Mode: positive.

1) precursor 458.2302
strong (>30%): 136.076 [C8H10NO+]
medium (5-30%): 299.139 [C17H19N2O3+] 214.119 [C9H16N3O3+] 186.124 [C8H16N3O2+] 86.097 [C5H12N+] 72.081 [C4H10N+] 70.066 [C4H8N+]
weak (<5%): 295.165 254.117 170.061 169.098 159.091 141.102 129.102 127.087 120.081 119.049 91.055 84.081
Best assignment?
Likely formula C24H31N3O6 ([M+H]+, ion C24H32N3O6+). tR 285 s.
Candidates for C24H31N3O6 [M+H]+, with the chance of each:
Tyr-Tyr-Leu, CC(C)CC(NC(=O)C(Cc1ccc(O)cc1)NC(=O)C(N)Cc1ccc(O)cc1)C(=O)O: 0.06
Tyr-Leu-Tyr, CC(C)CC(NC(=O)C(N)Cc1ccc(O)cc1)C(=O)NC(Cc1ccc(O)cc1)C(=O)O: 0.04
Tyr-Tyr-Ile, CCC(C)C(NC(=O)C(Cc1ccc(O)cc1)NC(=O)C(N)Cc1ccc(O)cc1)C(=O)O: 0.03
other: 0.87

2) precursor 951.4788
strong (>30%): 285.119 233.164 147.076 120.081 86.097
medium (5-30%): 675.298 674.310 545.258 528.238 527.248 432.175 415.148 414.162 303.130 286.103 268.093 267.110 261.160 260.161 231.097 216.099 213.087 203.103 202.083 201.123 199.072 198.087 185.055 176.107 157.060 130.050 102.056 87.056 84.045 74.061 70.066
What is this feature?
Low-mass fragments fit 147.076 C5H11N2O3+, 130.050 C5H8NO3+, 120.081 C8H10N+, 102.056 C4H8NO2+, 87.056 C3H7N2O+, 86.097 C5H12N+, 70.066 C4H8N+. Formula: undetermined. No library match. tR 277 s.

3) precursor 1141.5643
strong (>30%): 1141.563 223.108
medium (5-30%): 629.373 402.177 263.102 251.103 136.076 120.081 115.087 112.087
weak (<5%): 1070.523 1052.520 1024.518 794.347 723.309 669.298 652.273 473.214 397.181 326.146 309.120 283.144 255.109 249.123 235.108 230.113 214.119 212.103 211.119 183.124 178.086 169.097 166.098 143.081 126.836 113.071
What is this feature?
Low-mass fragments fit 166.098 C8H12N3O+, 136.076 C8H10NO+, 120.081 C8H10N+, 115.087 C5H11N2O+, 113.071 C5H9N2O+, 112.087 C5H10N3+. Formula: undetermined. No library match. tR 279 s.

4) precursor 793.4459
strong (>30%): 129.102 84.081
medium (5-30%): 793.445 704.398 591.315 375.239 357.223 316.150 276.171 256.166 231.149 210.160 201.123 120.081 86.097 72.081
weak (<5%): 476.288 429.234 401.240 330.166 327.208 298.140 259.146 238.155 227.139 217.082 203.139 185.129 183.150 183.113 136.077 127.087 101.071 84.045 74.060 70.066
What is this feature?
Low-mass fragments fit 129.102 C6H13N2O+, 120.081 C8H10N+, 86.097 C5H12N+, 84.081 C5H10N+, 72.081 C4H10N+. Formula: undetermined. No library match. tR 271 s.

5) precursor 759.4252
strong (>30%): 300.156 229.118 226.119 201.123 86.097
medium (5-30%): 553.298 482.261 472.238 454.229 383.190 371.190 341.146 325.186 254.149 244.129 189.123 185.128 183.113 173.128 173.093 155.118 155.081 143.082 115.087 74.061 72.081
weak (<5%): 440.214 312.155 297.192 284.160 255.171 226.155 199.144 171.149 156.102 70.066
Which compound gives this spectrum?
Low-mass fragments fit 173.128 C8H17N2O2+, 173.093 C7H13N2O3+, 155.118 C8H15N2O+, 155.081 C7H11N2O2+, 143.082 C6H11N2O2+, 115.087 C5H11N2O+, 86.097 C5H12N+, 74.061 C3H8NO+, 72.081 C4H10N+. Formula: undetermined. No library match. tR 276 s.

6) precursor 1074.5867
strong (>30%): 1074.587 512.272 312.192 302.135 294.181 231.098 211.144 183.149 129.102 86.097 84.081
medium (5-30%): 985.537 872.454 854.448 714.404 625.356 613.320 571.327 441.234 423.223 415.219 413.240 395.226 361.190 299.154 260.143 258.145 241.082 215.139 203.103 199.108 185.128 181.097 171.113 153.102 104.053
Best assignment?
Low-mass fragments fit 171.113 C8H15N2O2+, 153.102 C8H13N2O+, 129.102 C6H13N2O+, 86.097 C5H12N+, 84.081 C5H10N+. Formula: undetermined. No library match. tR 271 s.

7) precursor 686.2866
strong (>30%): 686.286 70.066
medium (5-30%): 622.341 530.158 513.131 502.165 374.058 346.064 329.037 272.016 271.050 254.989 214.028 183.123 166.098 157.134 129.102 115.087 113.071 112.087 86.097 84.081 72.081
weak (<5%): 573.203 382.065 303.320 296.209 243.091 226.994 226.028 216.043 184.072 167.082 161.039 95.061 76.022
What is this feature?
Low-mass fragments fit 167.082 C8H11N2O2+, 166.098 C8H12N3O+, 157.134 C8H17N2O+, 129.102 C6H13N2O+, 115.087 C5H11N2O+, 113.071 C5H9N2O+, 112.087 C5H10N3+, 95.061 C5H7N2+, 86.097 C5H12N+, 84.081 C5H10N+, 72.081 C4H10N+, 70.066 C4H8N+. Formula: undetermined. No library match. tR 276 s.

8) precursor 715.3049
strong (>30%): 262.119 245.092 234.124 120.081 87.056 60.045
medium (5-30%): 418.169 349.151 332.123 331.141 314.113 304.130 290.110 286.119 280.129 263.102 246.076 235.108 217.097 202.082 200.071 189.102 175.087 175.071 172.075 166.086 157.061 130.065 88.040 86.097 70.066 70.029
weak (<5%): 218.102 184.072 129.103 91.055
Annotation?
Low-mass fragments fit 157.061 C6H9N2O3+, 130.065 C9H8N+, 120.081 C8H10N+, 88.040 C3H6NO2+, 87.056 C3H7N2O+, 86.097 C5H12N+, 70.029 C3H4NO+. Formula: undetermined. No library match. tR 280 s.

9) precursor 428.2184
strong (>30%): 136.076 [C8H10NO+] 72.081 [C4H10N+]
medium (5-30%): 235.144 [C13H19N2O2+] 120.081 [C8H10N+]
weak (<5%): 329.149 263.138 166.086 86.097 [C5H12N+] 70.066 [C4H8N+]
Best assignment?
Likely Tyr-Val-Phe, CC(C)C(NC(=O)C(N)Cc1ccc(O)cc1)C(=O)NC(Cc1ccccc1)C(=O)O or a close isomer (C23H29N3O5, [M+H]+). Class: Carboxylic acids and derivatives. tR 288 s.
Candidates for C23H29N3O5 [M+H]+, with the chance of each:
Tyr-Val-Phe, CC(C)C(NC(=O)C(N)Cc1ccc(O)cc1)C(=O)NC(Cc1ccccc1)C(=O)O: 0.71
other: 0.29

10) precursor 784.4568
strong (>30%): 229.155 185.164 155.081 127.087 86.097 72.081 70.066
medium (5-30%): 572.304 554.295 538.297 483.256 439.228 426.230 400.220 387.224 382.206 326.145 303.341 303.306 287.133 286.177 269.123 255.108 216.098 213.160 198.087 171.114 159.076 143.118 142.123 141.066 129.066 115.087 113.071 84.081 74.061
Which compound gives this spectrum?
Low-mass fragments fit 142.123 C8H16NO+, 129.066 C5H9N2O2+, 127.087 C6H11N2O+, 115.087 C5H11N2O+, 86.097 C5H12N+, 84.081 C5H10N+, 74.061 C3H8NO+, 72.081 C4H10N+, 70.066 C4H8N+. Formula: undetermined. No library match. tR 275 s.

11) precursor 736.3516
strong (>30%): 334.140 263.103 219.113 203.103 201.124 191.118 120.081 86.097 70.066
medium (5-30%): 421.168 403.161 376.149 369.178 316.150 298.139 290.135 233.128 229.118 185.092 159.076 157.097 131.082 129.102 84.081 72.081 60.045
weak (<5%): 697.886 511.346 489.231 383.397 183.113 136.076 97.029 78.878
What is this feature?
Low-mass fragments fit 159.076 C6H11N2O3+, 157.097 C7H13N2O2+, 131.082 C5H11N2O2+, 129.102 C6H13N2O+, 120.081 C8H10N+, 86.097 C5H12N+, 84.081 C5H10N+, 72.081 C4H10N+, 70.066 C4H8N+. Formula: undetermined. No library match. tR 284 s.

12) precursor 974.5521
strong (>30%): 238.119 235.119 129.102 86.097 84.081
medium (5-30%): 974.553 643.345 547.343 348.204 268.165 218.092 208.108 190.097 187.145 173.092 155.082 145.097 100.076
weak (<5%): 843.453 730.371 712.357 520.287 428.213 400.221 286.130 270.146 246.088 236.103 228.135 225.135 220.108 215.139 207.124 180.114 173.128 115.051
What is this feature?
Low-mass fragments fit 173.092 C7H13N2O3+, 155.082 C7H11N2O2+, 145.097 C6H13N2O2+, 129.102 C6H13N2O+, 100.076 C5H10NO+, 86.097 C5H12N+, 84.081 C5H10N+. Formula: undetermined. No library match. tR 271 s.

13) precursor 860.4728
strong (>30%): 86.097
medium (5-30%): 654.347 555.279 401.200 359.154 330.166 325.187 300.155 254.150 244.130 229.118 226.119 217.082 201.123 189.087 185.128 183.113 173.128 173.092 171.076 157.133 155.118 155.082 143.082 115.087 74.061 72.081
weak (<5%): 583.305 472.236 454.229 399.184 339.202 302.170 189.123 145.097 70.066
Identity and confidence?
Low-mass fragments fit 173.128 C8H17N2O2+, 173.092 C7H13N2O3+, 155.082 C7H11N2O2+, 143.082 C6H11N2O2+, 115.087 C5H11N2O+, 86.097 C5H12N+, 74.061 C3H8NO+, 72.081 C4H10N+. Formula: undetermined. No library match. tR 276 s.

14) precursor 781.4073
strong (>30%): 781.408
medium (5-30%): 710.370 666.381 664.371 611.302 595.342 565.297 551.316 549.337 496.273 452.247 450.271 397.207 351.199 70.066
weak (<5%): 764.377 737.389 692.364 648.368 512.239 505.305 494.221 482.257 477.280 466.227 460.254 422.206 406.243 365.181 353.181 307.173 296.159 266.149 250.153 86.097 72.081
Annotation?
Low-mass fragments fit 72.081 C4H10N+, 70.066 C4H8N+. Formula: undetermined. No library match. tR 274 s.

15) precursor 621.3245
strong (>30%): 211.144 [C11H19N2O2+] 183.149 [C10H19N2O+] 120.081 [C8H10N+] 86.097 [C5H12N+] 70.066 [C4H8N+]
medium (5-30%): 316.186 [C12H24N6O4+•] 288.135 [C15H18N3O3+] 219.134 [C9H19N2O4+] 216.937 129.103 [C6H13N2O+] 84.081 [C5H10N+] 72.081 [C4H10N+]
weak (<5%): 474.163 408.389 303.318 298.177 245.129 217.134 179.808 177.188 175.119 169.098
Identity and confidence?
Ion formula probably C29H45N6O9+. tR 281 s.

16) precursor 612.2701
strong (>30%): 376.154 [C15H26N3O6S+] 312.154 [C18H22N3S+] 261.126 233.132 [C10H21N2O2S+] 197.129 [C10H17N2O2+] 169.133 [C9H17N2O+] 74.061 [C3H8NO+] 56.050 [C3H6N+]
medium (5-30%): 475.219 [C23H31N4O7+] 447.189 [C21H27N4O7+] 383.191 [C21H27N4OS+] 362.135 358.144 [C15H24N3O5S+] 310.140 294.145 284.124 239.103 [C11H15N2O4+] 229.119 [C10H17N2O4+] 216.967 [C4HN4O5S+] 216.940 187.071 [C7H11N2O4+] 166.086 [C9H12NO2+] 159.077 [C6H11N2O3+] 148.043 [C5H10NO2S+] 141.102 [C7H13N2O+] 130.032 [C5H8NOS+] 129.102 [C6H13N2O+] 124.112 [C8H14N+] 120.081 [C8H10N+] 88.040 [C3H6NO2+] 86.097 [C5H12N+] 84.081 [C5H10N+] 72.081 [C4H10N+] 70.066 [C4H8N+]
weak (<5%): 303.329 84.045 [C4H6NO+]
What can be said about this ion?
Likely formula C27H41N5O9S ([M+H]+, ion C27H42N5O9S+). tR 285 s.

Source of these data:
Sample origin: Chlorogloeopsis fritschii PCC 6912
Instrument: Q Exactive HF
Study design: Twenty cyanobacterial strains were grown in shaking flasks to build reference metabolomes for microbeMASST. Supernatants were extracted by solid phase extraction and cell pellets with 80% methanol, so each strain is measured in two extract types.
Extract: solid phase extraction
Setting: shaking flask culture
Material: culture supernatant
Data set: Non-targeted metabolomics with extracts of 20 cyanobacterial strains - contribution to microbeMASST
